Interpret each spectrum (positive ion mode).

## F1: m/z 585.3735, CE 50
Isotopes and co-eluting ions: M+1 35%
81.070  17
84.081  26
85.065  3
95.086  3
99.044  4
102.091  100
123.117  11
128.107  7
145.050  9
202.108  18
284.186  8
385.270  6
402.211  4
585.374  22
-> Best ion formula, uncertain: C30H53N2O9+. Estimated probability 0.69. RT 2.4 min.
Chance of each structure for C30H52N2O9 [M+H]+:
  CC1(C)CC(OC(=O)CCC(=O)OC2CC(C)(C)N(CCOC(=O)CCC(=O)O)C(C)(C)C2)CC(C)(C)N1CCO (in silico) 10%
  other 90%
Assigned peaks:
  81.070: C6H9+
  84.081: C5H10N+
  102.091: C5H12NO+
  123.117: C9H15+
  128.107: C7H14NO+
  145.050: C6H9O4+
  202.108: C9H16NO4+
  385.270: C20H37N2O5+
  585.374: precursor

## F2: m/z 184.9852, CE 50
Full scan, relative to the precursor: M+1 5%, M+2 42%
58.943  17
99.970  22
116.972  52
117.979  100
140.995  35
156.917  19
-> Reads as inorganic or metal-containing ion. Estimated probability 0.80. RT 2.5 min.

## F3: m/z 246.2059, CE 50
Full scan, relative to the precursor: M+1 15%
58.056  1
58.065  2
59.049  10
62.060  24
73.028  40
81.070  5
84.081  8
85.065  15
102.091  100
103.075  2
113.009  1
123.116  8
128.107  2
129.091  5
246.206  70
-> Likely CC1(C)CC(OCCO)CC(C)(C)N1CCO (C13H27NO3, [M+H]+). Estimated probability 0.72. RT 2.5 min.
Chance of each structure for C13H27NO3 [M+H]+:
  CC1(C)CC(OCCO)CC(C)(C)N1CCO 72%
  1,3-bis(2-hydroxyethyl)-2,2,6,6-tetramethylpiperidin-4-ol, CC1(C)CC(O)C(CCO)C(C)(C)N1CCO 3%
  other 25%
Assigned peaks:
  59.049: C3H7O+ (C10H21NO2 lost)
  62.060: C2H8NO+ (C11H20O2 lost)
  73.028: C3H5O2+ (C10H23NO lost)
  81.070: C6H9+ (C7H19NO3 lost)
  84.081: C5H10N+ tetrahydropyridinium (piperidine type)
  85.065: C5H9O+ (C8H19NO2 lost)
  102.091: C5H12NO+ (C8H16O2 lost)
  123.116: C9H15+ (C4H13NO3 lost)
  129.091: C7H13O2+ (C6H15NO lost)
  246.206: precursor

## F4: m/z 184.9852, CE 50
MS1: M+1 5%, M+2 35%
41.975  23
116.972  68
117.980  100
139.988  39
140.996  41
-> Reads as inorganic or metal-containing ion. Estimated probability 0.65. RT 2.4 min.

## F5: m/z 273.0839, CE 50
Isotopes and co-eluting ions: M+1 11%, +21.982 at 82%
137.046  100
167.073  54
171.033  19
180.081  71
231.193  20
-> Best ion formula, uncertain: C10H9N8O2+. A better scan would help confirm this. Some main peaks are unassigned, so the spectrum may be mixed. RT 2.5 min.

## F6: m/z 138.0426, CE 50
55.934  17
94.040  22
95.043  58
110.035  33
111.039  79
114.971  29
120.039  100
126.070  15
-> Fragments with one fitting formula: 110.035 C4H4N3O+, 94.040 C4H4N3+. No formula scored well. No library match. The spectrum may be mixed. RT 2.5 min.

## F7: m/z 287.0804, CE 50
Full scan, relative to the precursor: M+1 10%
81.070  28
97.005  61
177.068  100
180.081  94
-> Likely formula C9H20O6P2 ([M+H]+, ion C9H21O6P2+). Estimated probability 0.73. RT 2.4 min.
Chance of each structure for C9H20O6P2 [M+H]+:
  CCC1(COP(C)(=O)OC)COP(C)(=O)OC1 40%
  other 60%
Assigned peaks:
  81.070: C6H9+
  97.005: CH6O3P+ (C8H15O3P lost)
  177.068: C7H14O3P+ (C2H7O3P lost)

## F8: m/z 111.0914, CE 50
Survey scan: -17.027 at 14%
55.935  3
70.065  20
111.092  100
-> Composition C6H11N2+; not identified further. A better scan would help confirm this. Estimated probability 0.97. RT 2.5 min.
Assigned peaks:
  70.065: C4H8N+ (C2H3N lost)
  111.092: precursor

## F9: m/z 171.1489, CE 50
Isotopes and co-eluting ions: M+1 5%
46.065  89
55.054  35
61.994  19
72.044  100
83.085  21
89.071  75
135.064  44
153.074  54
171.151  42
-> Likely 3-Cyclohexyl-1,1-dimethylurea, CN(C)C(=O)NC1CCCCC1 (C9H18N2O, [M+H]+). Class: Organic carbonic acids and derivatives. Estimated probability 0.89. RT 2.5 min.
Chance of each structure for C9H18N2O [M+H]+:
  3-Cyclohexyl-1,1-dimethylurea, CN(C)C(=O)NC1CCCCC1 89%
  other 11%
Assigned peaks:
  46.065: C2H8N+ (C7H11NO lost)
  55.054: C4H7+ (C5H12N2O lost)
  72.044: C3H6NO+ (C6H13N lost)
  83.085: C6H11+ from *C1CCCCC1
  89.071: C3H9N2O+ (C6H10 lost)
  171.151: precursor

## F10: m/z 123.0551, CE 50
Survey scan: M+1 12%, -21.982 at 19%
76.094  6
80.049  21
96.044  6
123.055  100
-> Tentatively Nicotinamide, NC(=O)c1cccnc1 (C6H6N2O, [M+H]+). Estimated probability 0.51. RT 2.5 min.
Chance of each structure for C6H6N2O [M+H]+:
  Nicotinamide, NC(=O)c1cccnc1 51%
  Isonicotinamide, NC(=O)c1ccncc1 16%
  other 33%
Assigned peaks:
  80.049: C5H6N+ (HNCO lost)
  96.044: C5H6NO+ (HCN lost)
  123.055: precursor

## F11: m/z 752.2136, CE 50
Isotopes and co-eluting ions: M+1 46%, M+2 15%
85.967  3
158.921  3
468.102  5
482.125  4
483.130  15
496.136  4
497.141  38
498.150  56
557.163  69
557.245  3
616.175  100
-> Formula candidates: C32H38N3O18+ (score 0.22, explains 89%). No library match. RT 2.5 min.

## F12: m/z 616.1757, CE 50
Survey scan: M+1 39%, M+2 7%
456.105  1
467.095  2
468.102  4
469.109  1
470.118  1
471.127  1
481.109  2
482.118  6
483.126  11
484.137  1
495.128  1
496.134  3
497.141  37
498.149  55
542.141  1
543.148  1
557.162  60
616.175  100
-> Formula candidates: C28H30N3O13+ (score 0.33, explains 100%). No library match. RT 2.4 min.

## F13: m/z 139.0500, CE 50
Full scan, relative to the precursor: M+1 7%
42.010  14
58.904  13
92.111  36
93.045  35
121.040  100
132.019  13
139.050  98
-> Tentatively Urocanic acid, O=C(O)C=Cc1cnc[nH]1 (C6H6N2O2, [M+H]+). Estimated probability 0.53. RT 2.4 min.
Chance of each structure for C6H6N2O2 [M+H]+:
  Urocanic acid, O=C(O)C=Cc1cnc[nH]1 53%
  4-aminonicotinic acid, Nc1ccncc1C(=O)O 4%
  other 43%
Assigned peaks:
  93.045: C5H5N2+ (CH2O2 lost)
  121.040: C6H5N2O+ (H2O lost)
  139.050: precursor

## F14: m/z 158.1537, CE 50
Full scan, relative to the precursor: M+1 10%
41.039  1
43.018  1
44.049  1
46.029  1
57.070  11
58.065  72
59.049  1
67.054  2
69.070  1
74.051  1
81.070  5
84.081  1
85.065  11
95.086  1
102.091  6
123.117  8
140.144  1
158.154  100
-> Likely 2,2,6,6-Tetramethyl-4-piperidinol, CC1(C)CC(O)CC(C)(C)N1 (C9H19NO, [M+H]+). Estimated probability 0.76. RT 2.5 min.
Chance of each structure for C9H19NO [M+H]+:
  2,2,6,6-Tetramethyl-4-piperidinol, CC1(C)CC(O)CC(C)(C)N1 76%
  other 24%
Assigned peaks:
  57.070: C4H9+ (C5H11NO lost)
  58.065: C3H8N+ (C6H12O lost)
  81.070: C6H9+ (C3H11NO lost)
  85.065: C5H9O+ (C4H11N lost)
  102.091: C5H12NO+ (C4H8 lost)
  123.117: C9H15+ (H2O + NH3 lost)
  158.154: precursor

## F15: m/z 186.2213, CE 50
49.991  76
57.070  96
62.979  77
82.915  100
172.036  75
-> Composition C12H28N+; not identified further. Some main peaks are unassigned, so the spectrum may be mixed. RT 2.4 min.

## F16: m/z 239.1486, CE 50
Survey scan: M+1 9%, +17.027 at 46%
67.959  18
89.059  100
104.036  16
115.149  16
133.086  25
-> Tentatively pentaethylene glycol, OCCOCCOCCOCCOCCO (C10H22O6, [M+H]+). Estimated probability 0.59. RT 2.5 min.
Chance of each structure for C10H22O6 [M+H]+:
  pentaethylene glycol, OCCOCCOCCOCCOCCO 59%
  other 41%
Assigned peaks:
  89.059: C4H9O2+ (C6H14O4 lost)
  133.086: C6H13O3+ (C4H10O3 lost)

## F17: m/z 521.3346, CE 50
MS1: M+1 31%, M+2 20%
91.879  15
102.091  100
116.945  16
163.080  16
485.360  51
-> Neutral losses: HCl to 485.360. Fragments with one fitting formula: 102.091 C5H12NO+. No formula scored well. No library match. RT 2.5 min.

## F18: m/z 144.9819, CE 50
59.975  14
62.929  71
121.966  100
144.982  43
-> Reads as inorganic or metal-containing ion. A better scan would help confirm this. Estimated probability 0.78. RT 2.5 min.

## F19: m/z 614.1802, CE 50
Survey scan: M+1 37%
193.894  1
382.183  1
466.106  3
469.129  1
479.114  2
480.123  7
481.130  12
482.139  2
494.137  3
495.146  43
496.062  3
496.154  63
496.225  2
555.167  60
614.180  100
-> Formula candidates: C37H28NO8+ (score 0.40, explains 88%). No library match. RT 2.4 min.

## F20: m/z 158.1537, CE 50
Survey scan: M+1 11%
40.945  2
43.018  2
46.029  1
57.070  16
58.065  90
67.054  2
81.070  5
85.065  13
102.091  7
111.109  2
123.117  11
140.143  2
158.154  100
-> Likely 2,2,6,6-Tetramethyl-4-piperidinol, CC1(C)CC(O)CC(C)(C)N1 (C9H19NO, [M+H]+). Estimated probability 0.77. RT 2.4 min.
Chance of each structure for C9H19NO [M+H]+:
  2,2,6,6-Tetramethyl-4-piperidinol, CC1(C)CC(O)CC(C)(C)N1 77%
  other 23%
Assigned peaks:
  57.070: C4H9+ (C5H11NO lost)
  58.065: C3H8N+ (C6H12O lost)
  81.070: C6H9+ (C3H11NO lost)
  85.065: C5H9O+ (C4H11N lost)
  102.091: C5H12NO+ (C4H8 lost)
  123.117: C9H15+ (H2O + NH3 lost)
  158.154: precursor

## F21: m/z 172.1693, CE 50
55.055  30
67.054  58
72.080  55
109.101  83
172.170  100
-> Likely formula C10H21NO ([M+H]+, ion C10H22NO+). Estimated probability 0.88. The spectrum may be mixed. RT 2.4 min.
Assigned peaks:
  55.055: C4H7+ (C6H15NO lost)
  67.054: C5H7+ (C5H15NO lost)
  72.080: C4H10N+ (C6H12O lost)
  109.101: C8H13+ (C2H9NO lost)
  172.170: precursor

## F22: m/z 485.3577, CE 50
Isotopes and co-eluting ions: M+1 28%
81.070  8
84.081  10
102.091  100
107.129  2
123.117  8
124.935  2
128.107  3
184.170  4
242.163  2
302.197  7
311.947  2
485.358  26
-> Likely CC1(C)CC(OC(=O)CCC(=O)OC2CC(C)(C)N(CCO)C(C)(C)C2)CC(C)(C)N1CCO (C26H48N2O6, [M+H]+). Class: Piperidines. Estimated probability 0.72. RT 2.5 min.
Chance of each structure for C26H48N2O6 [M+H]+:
  CC1(C)CC(OC(=O)CCC(=O)OC2CC(C)(C)N(CCO)C(C)(C)C2)CC(C)(C)N1CCO 72%
  CCON1C(C)(C)CC(OC(=O)CCC(=O)OC2CC(C)(C)N(OCC)C(C)(C)C2)CC1(C)C 4%
  other 24%
Assigned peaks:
  81.070: C6H9+
  84.081: C5H10N+ tetrahydropyridinium (piperidine type)
  102.091: C5H12NO+
  123.117: C9H15+
  184.170: C11H22NO+ from *C1CC(C)(C)N(CCO)C(C)(C)C1
  302.197: C15H28NO5+ from *OC(=O)CCC(=O)OC1CC(C)(C)N(CCO)C(C)(C)C1
  485.358: precursor

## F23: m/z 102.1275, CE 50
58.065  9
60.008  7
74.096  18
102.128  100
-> Likely formula C6H15N ([M+H]+, ion C6H16N+). Class: Organonitrogen compounds. Estimated probability 0.84. RT 2.4 min.
Chance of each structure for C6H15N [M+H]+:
  Triethylamine, CCN(CC)CC 41%
  hexylamine, CCCCCCN 21%
  1,3-Dimethylbutylamine, CC(C)CC(C)N 3%
  other 35%
Assigned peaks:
  58.065: C3H8N+ (C3H8 lost)
  74.096: C4H12N+ (C2H4 lost)
  102.128: precursor

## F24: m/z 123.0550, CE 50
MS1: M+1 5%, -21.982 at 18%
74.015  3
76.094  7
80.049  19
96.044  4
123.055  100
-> [M+H]+ of C6H6N2O; a weak lead is Isonicotinamide, NC(=O)c1ccncc1 or something close to it. Estimated probability 0.53. RT 2.4 min.
Chance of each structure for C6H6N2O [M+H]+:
  Nicotinamide, NC(=O)c1cccnc1 30%
  Isonicotinamide, NC(=O)c1ccncc1 30%
  other 40%
Assigned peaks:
  80.049: C5H6N+ (HNCO lost)
  96.044: C5H6NO+ (HCN lost)
  123.055: precursor

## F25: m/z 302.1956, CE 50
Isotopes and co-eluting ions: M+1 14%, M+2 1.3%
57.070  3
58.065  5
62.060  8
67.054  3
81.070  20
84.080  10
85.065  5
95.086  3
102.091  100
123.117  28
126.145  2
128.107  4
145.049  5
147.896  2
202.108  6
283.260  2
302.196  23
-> Tentatively CC1(C)CC(OC(=O)CCC(=O)O)CC(C)(C)N1CCO (C15H27NO5, [M+H]+). Estimated probability 0.63. RT 2.5 min.
Chance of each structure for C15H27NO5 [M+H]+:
  CC1(C)CC(OC(=O)CCC(=O)O)CC(C)(C)N1CCO 63%
  CC1(C)CC(O)CC(C)(C)N1CCOC(=O)CCC(=O)O 5%
  CCON1C(C)(C)CC(OC(=O)CCC(=O)O)CC1(C)C 4%
  CC(O)N1C(C)(C)CC(OC(=O)CCC(=O)O)CC1(C)C 3%
  other 25%
Assigned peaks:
  58.065: C3H8N+
  62.060: C2H8NO+
  81.070: C6H9+
  84.080: C5H10N+
  85.065: C5H9O+
  102.091: C5H12NO+
  123.117: C9H15+ (C6H13NO5 lost)
  128.107: C7H14NO+ (C8H14O4 lost)
  145.049: C6H9O4+ (C9H19NO lost)
  302.196: precursor

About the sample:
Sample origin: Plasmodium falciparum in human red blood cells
MS platform: Thermo Orbitrap Exploris 240
Treatment: vehicle (DMSO)
Material: red blood cells
Strain: PfD7-GFP
Health: infected
Time: 8 h
Sample: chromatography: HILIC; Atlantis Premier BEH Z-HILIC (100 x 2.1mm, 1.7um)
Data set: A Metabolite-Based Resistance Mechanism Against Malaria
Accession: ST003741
